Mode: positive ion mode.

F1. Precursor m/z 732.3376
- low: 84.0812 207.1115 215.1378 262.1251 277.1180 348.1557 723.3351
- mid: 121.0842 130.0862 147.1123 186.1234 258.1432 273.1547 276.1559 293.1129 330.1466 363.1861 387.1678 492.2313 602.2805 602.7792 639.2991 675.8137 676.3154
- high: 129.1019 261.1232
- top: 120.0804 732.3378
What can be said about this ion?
Low-mass fragments fit 147.1123 C6H15N2O2+, 130.0862 C6H12NO2+, 84.0812 C5H10N+. Retention 3.3 min.

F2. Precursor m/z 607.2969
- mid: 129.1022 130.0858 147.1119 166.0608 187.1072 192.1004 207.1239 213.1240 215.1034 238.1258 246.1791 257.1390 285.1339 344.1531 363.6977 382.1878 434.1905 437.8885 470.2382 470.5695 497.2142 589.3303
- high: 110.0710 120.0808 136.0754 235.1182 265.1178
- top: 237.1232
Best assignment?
Low-mass fragments fit 147.1119 C6H15N2O2+, 136.0754 C8H10NO+, 130.0858 C6H12NO2+, 110.0710 C5H8N3+. Retention 3.3 min.

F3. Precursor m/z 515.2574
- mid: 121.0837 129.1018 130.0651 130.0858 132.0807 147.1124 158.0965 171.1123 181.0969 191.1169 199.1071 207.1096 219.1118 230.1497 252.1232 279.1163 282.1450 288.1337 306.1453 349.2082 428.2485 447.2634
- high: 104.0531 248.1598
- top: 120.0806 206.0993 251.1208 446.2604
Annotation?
Low-mass fragments fit 158.0965 C11H12N+, 147.1124 C6H15N2O2+, 132.0807 C9H10N+, 130.0651 C9H8N+. Formula candidates: C28H39N2O5S+ 0.32. Retention 3.3 min.

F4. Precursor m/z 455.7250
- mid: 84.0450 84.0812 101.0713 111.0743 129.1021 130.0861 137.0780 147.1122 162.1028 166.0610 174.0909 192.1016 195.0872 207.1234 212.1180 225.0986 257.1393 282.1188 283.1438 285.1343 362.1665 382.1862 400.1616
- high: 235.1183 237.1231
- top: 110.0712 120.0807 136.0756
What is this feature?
Low-mass fragments fit 147.1122 C6H15N2O2+, 136.0756 C8H10NO+, 130.0861 C6H12NO2+, 110.0712 C5H8N3+, 101.0713 C4H9N2O+, 84.0812 C5H10N+. Retention 3.3 min.

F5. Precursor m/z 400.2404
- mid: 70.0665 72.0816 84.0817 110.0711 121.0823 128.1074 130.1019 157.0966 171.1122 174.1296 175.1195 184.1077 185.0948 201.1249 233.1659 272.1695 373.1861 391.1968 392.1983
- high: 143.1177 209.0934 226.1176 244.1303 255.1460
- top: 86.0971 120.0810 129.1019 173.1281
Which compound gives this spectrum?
Low-mass fragments fit 173.1281 C8H17N2O2+, 143.1177 C7H15N2O+, 128.1074 C7H14NO+, 110.0711 C5H8N3+. Retention 3.3 min.

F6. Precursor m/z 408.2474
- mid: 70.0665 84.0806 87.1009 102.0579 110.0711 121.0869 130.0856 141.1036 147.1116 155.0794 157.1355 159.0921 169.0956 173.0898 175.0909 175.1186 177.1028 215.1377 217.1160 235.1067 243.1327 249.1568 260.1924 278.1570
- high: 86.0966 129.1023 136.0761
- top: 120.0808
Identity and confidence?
Tentatively Neurotensin 11-13, CCC(C)C(NC(=O)C(N)Cc1ccc(O)cc1)C(=O)NC(CC(C)C)C(=O)O or a related isomer (C21H33N3O5, [M+H]+). A better scan would help confirm this. Retention 3.4 min.
Chance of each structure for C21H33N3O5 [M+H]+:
Tyr-Leu-Leu, CC(C)CC(NC(=O)C(CC(C)C)NC(=O)C(N)Cc1ccc(O)cc1)C(=O)O, p=0.12
Neurotensin 11-13, CCC(C)C(NC(=O)C(N)Cc1ccc(O)cc1)C(=O)NC(CC(C)C)C(=O)O, p=0.04
Tyr-Leu-Ile, CCC(C)C(NC(=O)C(CC(C)C)NC(=O)C(N)Cc1ccc(O)cc1)C(=O)O, p=0.03
something else, p=0.81
Fragment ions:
84.0806 = C5H10N+
86.0966 = C5H12N+
110.0711 = C5H8N3+
130.0856 = C6H12NO2+
136.0761 = C8H10NO+
159.0921 = C10H11N2+
177.1028 = C10H13N2O+
215.1377 = C10H19N2O3+
235.1067 = C12H15N2O3+
243.1327 = C11H19N2O4+

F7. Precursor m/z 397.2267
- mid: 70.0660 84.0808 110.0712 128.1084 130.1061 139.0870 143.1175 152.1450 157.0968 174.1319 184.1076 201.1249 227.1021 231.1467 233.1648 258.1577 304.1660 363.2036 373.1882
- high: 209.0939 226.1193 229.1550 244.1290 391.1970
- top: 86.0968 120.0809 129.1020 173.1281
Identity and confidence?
Low-mass fragments fit 173.1281 C8H17N2O2+, 157.0968 C7H13N2O2+, 143.1175 C7H15N2O+, 139.0870 C7H11N2O+, 110.0712 C5H8N3+, 86.0968 C5H12N+, 84.0808 C5H10N+. Retention 3.4 min.

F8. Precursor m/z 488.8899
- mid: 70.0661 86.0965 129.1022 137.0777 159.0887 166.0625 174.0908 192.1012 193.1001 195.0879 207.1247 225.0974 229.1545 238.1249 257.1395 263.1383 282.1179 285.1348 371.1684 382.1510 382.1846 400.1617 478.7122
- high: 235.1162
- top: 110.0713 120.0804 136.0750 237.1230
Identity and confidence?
Low-mass fragments fit 110.0713 C5H8N3+, 86.0965 C5H12N+. Retention 3.4 min.

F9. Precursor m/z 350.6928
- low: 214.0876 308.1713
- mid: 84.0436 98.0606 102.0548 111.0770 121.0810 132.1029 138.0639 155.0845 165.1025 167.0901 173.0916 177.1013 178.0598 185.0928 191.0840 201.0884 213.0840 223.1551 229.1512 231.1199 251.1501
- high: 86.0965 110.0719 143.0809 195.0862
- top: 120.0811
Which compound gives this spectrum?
Low-mass fragments fit 143.0809 C6H11N2O2+, 102.0548 C4H8NO2+, 98.0606 C5H8NO+, 86.0965 C5H12N+, 84.0436 C4H6NO+. Retention 3.4 min.

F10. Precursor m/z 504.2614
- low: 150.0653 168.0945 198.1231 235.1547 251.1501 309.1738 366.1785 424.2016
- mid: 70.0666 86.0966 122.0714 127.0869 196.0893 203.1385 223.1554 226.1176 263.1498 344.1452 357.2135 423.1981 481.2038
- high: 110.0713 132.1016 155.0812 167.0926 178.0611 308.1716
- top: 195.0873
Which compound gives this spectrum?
Low-mass fragments fit 167.0926 C7H11N4O+, 155.0812 C7H11N2O2+, 132.1016 C6H14NO2+, 127.0869 C6H11N2O+, 122.0714 C6H8N3+, 110.0713 C5H8N3+, 86.0966 C5H12N+. Retention 3.4 min.

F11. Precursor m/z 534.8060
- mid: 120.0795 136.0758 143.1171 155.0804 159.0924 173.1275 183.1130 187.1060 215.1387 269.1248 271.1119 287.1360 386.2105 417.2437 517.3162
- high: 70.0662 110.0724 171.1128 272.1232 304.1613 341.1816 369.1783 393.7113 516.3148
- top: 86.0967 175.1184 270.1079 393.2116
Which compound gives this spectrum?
Low-mass fragments fit 171.1128 C8H15N2O2+, 136.0758 C8H10NO+, 86.0967 C5H12N+. Retention 3.5 min.

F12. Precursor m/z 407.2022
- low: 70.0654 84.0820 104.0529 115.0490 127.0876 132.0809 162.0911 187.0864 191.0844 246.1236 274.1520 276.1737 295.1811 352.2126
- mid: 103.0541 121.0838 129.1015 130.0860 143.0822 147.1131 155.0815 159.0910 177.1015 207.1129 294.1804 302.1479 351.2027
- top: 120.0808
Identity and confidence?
Low-mass fragments fit 159.0910 C10H11N2+, 155.0815 C7H11N2O2+, 147.1131 C6H15N2O2+, 130.0860 C6H12NO2+, 103.0541 C8H7+. Formula candidates: C17H31N2O9+ 0.33. Retention 3.5 min.

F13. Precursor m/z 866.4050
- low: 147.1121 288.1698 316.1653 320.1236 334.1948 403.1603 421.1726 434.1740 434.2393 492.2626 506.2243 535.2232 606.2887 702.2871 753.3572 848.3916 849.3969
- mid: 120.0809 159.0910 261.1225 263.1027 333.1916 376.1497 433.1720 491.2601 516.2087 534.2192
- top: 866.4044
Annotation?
Best ion formula, uncertain: C41H56N9O12+. Retention 3.5 min.
Fragment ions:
147.1121 = C6H15N2O2+
159.0910 = C10H11N2+
261.1225 = C14H17N2O3+
288.1698 = C16H22N3O2+
316.1653 = C17H22N3O3+
848.3916 = C41H54N9O11+
866.4044 = C41H56N9O12+ precursor

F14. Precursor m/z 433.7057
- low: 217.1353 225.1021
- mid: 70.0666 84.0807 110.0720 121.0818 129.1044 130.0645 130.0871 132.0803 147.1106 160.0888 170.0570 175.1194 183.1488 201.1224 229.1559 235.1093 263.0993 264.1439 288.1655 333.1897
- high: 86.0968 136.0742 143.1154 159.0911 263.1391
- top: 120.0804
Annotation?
Low-mass fragments fit 159.0911 C10H11N2+, 132.0803 C9H10N+, 130.0645 C9H8N+, 86.0968 C5H12N+, 84.0807 C5H10N+. Retention 3.5 min.

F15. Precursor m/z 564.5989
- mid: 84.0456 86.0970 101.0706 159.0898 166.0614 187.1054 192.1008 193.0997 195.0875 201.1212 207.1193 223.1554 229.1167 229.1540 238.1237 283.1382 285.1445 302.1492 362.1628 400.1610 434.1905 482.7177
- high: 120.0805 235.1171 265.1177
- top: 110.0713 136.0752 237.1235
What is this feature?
Low-mass fragments fit 136.0752 C8H10NO+, 110.0713 C5H8N3+, 101.0706 C4H9N2O+, 86.0970 C5H12N+. Retention 3.5 min.

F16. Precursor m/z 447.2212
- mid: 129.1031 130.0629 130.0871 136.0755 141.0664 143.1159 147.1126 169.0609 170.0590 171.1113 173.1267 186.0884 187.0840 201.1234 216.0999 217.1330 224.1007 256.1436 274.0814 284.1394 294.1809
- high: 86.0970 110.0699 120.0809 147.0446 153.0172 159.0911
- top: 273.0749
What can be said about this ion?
Low-mass fragments fit 169.0609 C7H9N2O3+, 159.0911 C10H11N2+, 147.1126 C6H15N2O2+, 136.0755 C8H10NO+, 86.0970 C5H12N+. Retention 3.5 min.

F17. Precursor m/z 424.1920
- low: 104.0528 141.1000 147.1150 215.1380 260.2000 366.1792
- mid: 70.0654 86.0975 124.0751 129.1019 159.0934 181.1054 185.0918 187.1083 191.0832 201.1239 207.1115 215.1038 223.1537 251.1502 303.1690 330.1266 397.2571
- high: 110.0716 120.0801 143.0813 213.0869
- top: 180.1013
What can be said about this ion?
Low-mass fragments fit 143.0813 C6H11N2O2+, 70.0654 C4H8N+. Retention 3.5 min.

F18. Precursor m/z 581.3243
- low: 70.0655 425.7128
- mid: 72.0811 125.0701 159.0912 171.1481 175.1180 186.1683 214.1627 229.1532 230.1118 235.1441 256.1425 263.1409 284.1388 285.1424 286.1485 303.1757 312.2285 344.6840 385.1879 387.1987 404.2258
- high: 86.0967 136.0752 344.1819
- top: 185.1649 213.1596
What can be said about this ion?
Low-mass fragments fit 159.0912 C10H11N2+, 86.0967 C5H12N+, 72.0811 C4H10N+. Retention 3.6 min.

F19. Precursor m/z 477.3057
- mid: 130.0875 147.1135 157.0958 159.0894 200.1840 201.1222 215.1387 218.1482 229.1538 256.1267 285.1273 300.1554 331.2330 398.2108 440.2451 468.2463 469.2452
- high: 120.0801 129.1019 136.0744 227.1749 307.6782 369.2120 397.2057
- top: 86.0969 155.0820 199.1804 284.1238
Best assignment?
Low-mass fragments fit 86.0969 C5H12N+. Retention 3.6 min.

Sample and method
Sample origin: Mus musculus
Instrument: impact
Sample: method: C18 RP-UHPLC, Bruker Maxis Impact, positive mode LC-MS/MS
